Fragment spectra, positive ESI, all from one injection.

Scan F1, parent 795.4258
84.045 7 C4H6NO+
86.096 88 C5H12N+
102.055 29 C4H8NO2+
127.087 7 C6H11N2O+
133.061 10 C4H9N2O3+
155.081 8 C7H11N2O2+
197.128 35 C10H17N2O2+
213.087 14 C9H13N2O4+
225.123 20 C11H17N2O3+
229.155 30 C11H21N2O3+
230.113 100 C9H16N3O4+
243.134 4 C11H19N2O4+
326.171 5
329.181 6
354.166 30
439.255 22
467.249 45
566.320 8
Call: C36H59N8O12+; most likely C36H58N8O12 as [M+H]+. No structure assigned. Likely class: Polypeptides. Estimated probability 0.90. It comes off at 167 s.

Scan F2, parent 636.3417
86.096 9 C5H12N+
116.071 21 C5H10NO2+
120.081 26 C8H10N+
136.076 19 C8H10NO+
233.128 100 C13H17N2O2+
233.163 17 C12H19N5+•
261.123 76 C14H17N2O3+
261.159 11 C15H21N2O2+
279.133 10 C14H19N2O4+
358.212 5 C20H28N3O3+
376.187 32 C19H26N3O5+
Call: C34H46N5O7+; most likely C34H45N5O7 as [M+H]+. No structure assigned. A better scan would help confirm this. Estimated probability 0.93. It comes off at 167 s.
Chance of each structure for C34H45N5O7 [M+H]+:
  CC(C)CC(NC(=O)C(N)Cc1ccccc1)C(=O)N1CCCC1C(=O)NC(Cc1ccc(O)cc1)C(=O)N1CCCC1C(=O)O (in silico): 0.05
  CCC(C)C(NC(=O)C(N)Cc1ccccc1)C(=O)N1CCCC1C(=O)NC(Cc1ccc(O)cc1)C(=O)N1CCCC1C(=O)O (in silico): 0.05
  something else: 0.90

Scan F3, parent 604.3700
86.096 33 C5H12N+
110.071 14 C5H8N3+
116.071 11 C5H10NO2+
120.081 6 C8H10N+
136.087 4 C7H10N3+
138.066 4 C6H8N3O+
164.082 5 C8H10N3O+
166.061 48 C7H8N3O2+
183.149 36 C10H19N2O+
185.165 22 C10H21N2O+
211.144 33 C11H19N2O2+
213.160 25 C11H21N2O2+
217.133 9 C13H17N2O+
245.129 6 C14H17N2O2+
251.150 6 C12H19N4O2+
261.135 9 C13H17N4O2+
279.133 100 C14H19N2O4+
326.207 10 C16H28N3O4+
376.224 5
392.219 7
489.280 7
Call: C31H50N5O7+; most likely C31H49N5O7 as [M+H]+. No structure assigned. A better scan would help confirm this. Estimated probability 0.73. It comes off at 167 s.

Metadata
Sample origin: Bacillus cereus
Mass spectrometer: Q Exactive
Preparation in this study: Solid LB culture, 48 h; LC-MS/MS on a Q Exactive.
Strain: AH187
Time: 48 h
Genotype: cesD mutant
Medium: LB agar
Study: Baccereus
